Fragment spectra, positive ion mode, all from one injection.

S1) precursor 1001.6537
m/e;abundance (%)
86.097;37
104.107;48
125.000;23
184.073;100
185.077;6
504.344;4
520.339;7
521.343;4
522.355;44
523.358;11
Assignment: Small ions: 104.107 C5H14NO+, 86.097 C5H12N+. Commonly read as 104.107 (choline), though other structures fit. No formula scored well. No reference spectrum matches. Retention 177 s.

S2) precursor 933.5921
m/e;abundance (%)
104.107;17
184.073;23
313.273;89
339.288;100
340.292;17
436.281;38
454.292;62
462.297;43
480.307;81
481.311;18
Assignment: Small ions: 104.107 C5H14NO+. Commonly read as 104.107 (choline), though other structures fit. No formula scored well. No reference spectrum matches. Retention 177 s.

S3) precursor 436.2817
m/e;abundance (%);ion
55.055;12;C4H7+
57.071;11;C4H9+
84.081;28;C5H10N+
98.984;17;H4O4P+
155.010;31;C3H8O5P+
266.284;100;C18H36N+
282.278;12;C18H36NO+
284.294;51;C18H38NO+
420.286;35;
436.282;15;C21H43NO6P+ (precursor)
Assignment: Tentatively the lipid LPE O-16:2 (C21H42NO6P, [M+H]+). Estimated probability 0.63. Retention 177 s.

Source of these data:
Sample origin: Mus musculus
Instrument: Q Exactive Plus
Study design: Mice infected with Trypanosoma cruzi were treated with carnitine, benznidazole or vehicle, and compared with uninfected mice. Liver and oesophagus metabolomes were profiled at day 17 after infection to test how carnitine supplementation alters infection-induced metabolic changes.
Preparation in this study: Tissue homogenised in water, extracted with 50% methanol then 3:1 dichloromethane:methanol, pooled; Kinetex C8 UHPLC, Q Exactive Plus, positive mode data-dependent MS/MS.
This injection: material: liver; strain: C3H/HeJ; time: 17 days after infection; health: acute Chagas disease; method: C8 column, positive mode, Q Exactive Plus; treatment: infected, carnitine
Data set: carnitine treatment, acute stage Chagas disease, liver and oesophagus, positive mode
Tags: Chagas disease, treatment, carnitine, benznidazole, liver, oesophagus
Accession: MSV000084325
